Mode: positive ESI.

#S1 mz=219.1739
57.0705=100 [C4H9+]
219.1726=59 [C15H23O+ precursor]
135.0788=28
45.0339=15 [C2H5O+]
112.8989=13
160.9137=10
57.9420=10
163.1132=10
203.1358=9
41.0383=8 [C3H5+]
111.0778=8
137.0955=8 [C9H13O+ (loss of C6H10)]
84.9394=7
105.0687=7 [C8H9+]
189.1258=5 [C13H17O+ (loss of C2H6)]
188.9188=5
119.0864=5
85.0620=5
147.0753=5
185.1320=4 [C14H17+ (loss of CH6O)]
183.0749=4
146.8659=4
151.1051=4
144.9043=4
128.8722=4
163.0417=3
170.9305=2
88.9750=2
Identity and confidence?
Ion C15H23O+, likely [M+H]+ of C15H22O; structure open. Confidence 0.77.

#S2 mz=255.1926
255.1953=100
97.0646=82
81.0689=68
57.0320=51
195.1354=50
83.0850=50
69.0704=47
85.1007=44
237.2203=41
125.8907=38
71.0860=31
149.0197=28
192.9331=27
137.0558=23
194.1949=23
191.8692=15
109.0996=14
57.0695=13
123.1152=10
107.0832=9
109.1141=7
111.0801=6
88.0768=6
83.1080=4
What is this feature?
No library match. No confident formula. By mass alone: 85.1007 C6H13+, 81.0689 C6H9+, 71.0860 C5H11+, 57.0695 C4H9+.

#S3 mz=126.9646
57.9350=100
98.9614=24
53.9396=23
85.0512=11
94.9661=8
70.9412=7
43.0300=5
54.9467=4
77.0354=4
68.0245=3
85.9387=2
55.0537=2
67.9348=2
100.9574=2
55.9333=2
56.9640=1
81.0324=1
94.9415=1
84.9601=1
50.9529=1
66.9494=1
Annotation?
Likely inorganic or metal-containing ion. Confidence 0.80.

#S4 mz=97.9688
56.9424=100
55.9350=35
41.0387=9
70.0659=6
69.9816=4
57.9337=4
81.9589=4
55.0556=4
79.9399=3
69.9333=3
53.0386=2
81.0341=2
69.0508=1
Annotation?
Likely inorganic or metal-containing ion. Confidence 0.80.

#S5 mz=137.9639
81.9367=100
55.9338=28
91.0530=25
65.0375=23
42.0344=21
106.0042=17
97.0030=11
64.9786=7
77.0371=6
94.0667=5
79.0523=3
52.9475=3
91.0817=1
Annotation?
Likely inorganic or metal-containing ion. Confidence 0.80.

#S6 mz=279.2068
219.1739=100 [C15H23O+ (loss of CH4N2O)]
57.0707=14 [C4H9+]
73.0390=13 [C2H5N2O+]
89.0593=6
163.1112=6 [C11H15O+]
215.7856=6
71.0854=6 [C5H11+]
84.9602=5
220.1788=5
204.8292=5
107.0842=5
261.8487=5
77.0378=5 [C6H5+]
83.0487=4 [C5H7O+]
219.1256=4
233.9327=4
81.0684=4
61.0400=3
149.1262=3
216.9616=3
99.0426=3
132.0993=3
234.0924=3
135.0821=3
187.9362=3
55.0530=2
95.0836=2
91.0528=2
What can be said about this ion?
Ion C16H27N2O2+, likely [M+H]+ of C16H26N2O2; structure open. A better scan would help confirm this. Confidence 0.71.

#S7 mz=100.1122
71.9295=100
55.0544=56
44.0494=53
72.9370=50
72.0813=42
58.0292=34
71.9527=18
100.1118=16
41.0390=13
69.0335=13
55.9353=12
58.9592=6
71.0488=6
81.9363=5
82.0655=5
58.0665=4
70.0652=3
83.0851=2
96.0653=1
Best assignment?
Ion C6H14N+, likely [M+H]+ of C6H13N; structure open.

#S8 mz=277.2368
45.0339=100 [C2H5O+]
71.0863=66 [C5H11+]
89.0601=49
57.0706=23 [C4H9+]
155.8978=16
85.1005=14 [C6H13+]
156.8792=11
183.8921=11
46.0372=11
235.1645=11
109.0625=8
93.0700=8 [C7H9+]
43.0540=7 [C3H7+]
149.0944=7
236.0131=6
78.9520=6
99.0805=6 [C6H11O+]
201.8795=5
123.0808=4 [C8H11O+]
151.0938=4
117.0685=4
139.1112=4 [C9H15O+]
165.0504=4
193.1200=4
236.1723=3
163.0690=3
161.0899=3
233.1688=3
Annotation?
Best ion formula, uncertain: C15H33O4+. Confidence 0.60.
Chance of each structure for C15H32O4 [M+H]+: 2-[2-(2-nonoxyethoxy)ethoxy]ethanol, CCCCCCCCCOCCOCCOCCO 0.39 | something else 0.61

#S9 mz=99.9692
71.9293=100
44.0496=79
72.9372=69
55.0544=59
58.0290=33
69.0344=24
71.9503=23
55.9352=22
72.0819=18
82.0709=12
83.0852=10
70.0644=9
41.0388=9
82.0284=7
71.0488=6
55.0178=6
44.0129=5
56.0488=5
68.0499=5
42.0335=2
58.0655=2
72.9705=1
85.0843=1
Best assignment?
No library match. No confident formula.

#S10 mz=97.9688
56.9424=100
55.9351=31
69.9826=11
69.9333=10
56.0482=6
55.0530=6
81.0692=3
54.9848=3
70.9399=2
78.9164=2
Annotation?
Likely inorganic or metal-containing ion. Confidence 0.80.

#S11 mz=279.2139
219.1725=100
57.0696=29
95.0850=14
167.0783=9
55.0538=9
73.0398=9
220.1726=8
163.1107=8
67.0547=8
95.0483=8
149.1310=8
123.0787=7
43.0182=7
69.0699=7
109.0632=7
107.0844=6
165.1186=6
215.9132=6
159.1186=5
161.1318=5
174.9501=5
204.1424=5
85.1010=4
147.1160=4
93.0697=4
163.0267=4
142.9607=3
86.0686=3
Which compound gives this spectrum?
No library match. No confident formula. By mass alone: 161.1318 C12H17+, 107.0844 C8H11+, 95.0850 C7H11+, 73.0398 C2H5N2O+, 69.0699 C5H9+, 67.0547 C5H7+, 57.0696 C4H9+, 55.0538 C4H7+, 43.0182 C2H3O+.

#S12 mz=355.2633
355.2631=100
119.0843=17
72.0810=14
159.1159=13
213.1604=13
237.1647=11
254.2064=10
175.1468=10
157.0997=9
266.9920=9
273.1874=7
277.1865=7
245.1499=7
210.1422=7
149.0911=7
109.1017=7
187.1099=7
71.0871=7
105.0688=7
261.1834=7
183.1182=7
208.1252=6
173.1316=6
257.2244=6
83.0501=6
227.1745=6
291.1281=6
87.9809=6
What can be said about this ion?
Best ion formula, uncertain: C24H35O2+.

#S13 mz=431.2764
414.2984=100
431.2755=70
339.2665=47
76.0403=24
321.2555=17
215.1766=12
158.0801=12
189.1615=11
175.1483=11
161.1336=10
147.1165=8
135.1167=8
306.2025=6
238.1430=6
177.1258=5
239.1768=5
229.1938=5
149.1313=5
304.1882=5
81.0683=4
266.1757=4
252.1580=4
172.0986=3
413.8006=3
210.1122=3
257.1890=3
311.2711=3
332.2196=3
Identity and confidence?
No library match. No confident formula. By mass alone: 147.1165 C11H15+, 135.1167 C10H15+.

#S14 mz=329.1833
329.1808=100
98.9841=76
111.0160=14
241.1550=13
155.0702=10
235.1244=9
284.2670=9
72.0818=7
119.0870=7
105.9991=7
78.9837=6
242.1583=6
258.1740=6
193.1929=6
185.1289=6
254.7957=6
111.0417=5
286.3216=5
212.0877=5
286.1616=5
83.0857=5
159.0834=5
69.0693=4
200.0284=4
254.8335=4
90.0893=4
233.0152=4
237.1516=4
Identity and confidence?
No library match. No confident formula. By mass alone: 155.0702 C8H11O3+, 83.0857 C6H11+, 69.0693 C5H9+.

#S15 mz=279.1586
149.0227=100 [C8H5O3+]
57.0702=54 [C4H9+]
219.1732=37
163.1112=6 [C11H15O+]
150.0275=5
95.0857=4
65.0384=4
73.0393=3
41.0386=2
121.0270=2
45.0335=2
266.8690=2
223.1447=2
93.0343=2
107.0857=2
131.0853=2
81.0689=2
221.1836=1
159.8719=1
95.0495=1
67.0546=1
260.8606=1
109.1000=1
194.9953=1
136.0606=1
What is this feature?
Ion C16H23O4+, likely [M+H]+ of C16H22O4; structure open. Confidence 1.00.
Chance of each structure for C16H22O4 [M+H]+: Dibutyl phthalate, CCCCOC(=O)c1ccccc1C(=O)OCCCC 0.30 | Diisobutyl phthalate, CC(C)COC(=O)c1ccccc1C(=O)OCC(C)C 0.20 | O=C1CCC2(CC1)OOC1(O2)C2CC3CC(C2)CC1C3 0.07 | something else 0.43

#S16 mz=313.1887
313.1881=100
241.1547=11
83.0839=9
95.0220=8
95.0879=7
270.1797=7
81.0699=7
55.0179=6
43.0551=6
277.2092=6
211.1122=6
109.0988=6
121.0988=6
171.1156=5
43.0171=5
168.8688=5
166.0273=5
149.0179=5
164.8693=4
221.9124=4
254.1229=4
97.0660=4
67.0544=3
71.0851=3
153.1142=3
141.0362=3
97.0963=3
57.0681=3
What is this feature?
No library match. No confident formula. By mass alone: 171.1156 C13H15+, 81.0699 C6H9+, 71.0851 C5H11+, 67.0544 C5H7+, 55.0179 C3H3O+, 43.0551 C3H7+, 43.0171 C2H3O+.

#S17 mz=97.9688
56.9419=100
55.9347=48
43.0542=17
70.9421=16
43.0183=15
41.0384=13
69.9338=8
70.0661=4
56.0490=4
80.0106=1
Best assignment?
Likely inorganic or metal-containing ion. Confidence 0.80.

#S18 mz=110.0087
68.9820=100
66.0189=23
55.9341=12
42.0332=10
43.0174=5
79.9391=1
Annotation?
Likely inorganic or metal-containing ion. Confidence 0.80.

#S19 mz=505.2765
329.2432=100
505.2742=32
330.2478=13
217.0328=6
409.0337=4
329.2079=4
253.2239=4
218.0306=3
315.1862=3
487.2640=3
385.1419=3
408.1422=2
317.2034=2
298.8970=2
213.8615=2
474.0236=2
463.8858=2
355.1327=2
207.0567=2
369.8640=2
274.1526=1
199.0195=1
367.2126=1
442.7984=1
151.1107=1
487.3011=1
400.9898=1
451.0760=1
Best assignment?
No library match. No confident formula. Precursor loses C6H8O6 to 329.2432.

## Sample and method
Organism: Homo sapiens
Mass spectrometer: 6545 Q-TOF LC/MS
Study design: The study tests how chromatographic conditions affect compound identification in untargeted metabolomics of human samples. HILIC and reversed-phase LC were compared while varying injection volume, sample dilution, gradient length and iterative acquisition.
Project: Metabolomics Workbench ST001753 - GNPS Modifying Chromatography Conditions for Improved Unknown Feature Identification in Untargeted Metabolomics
Tags: GNPS
Accession: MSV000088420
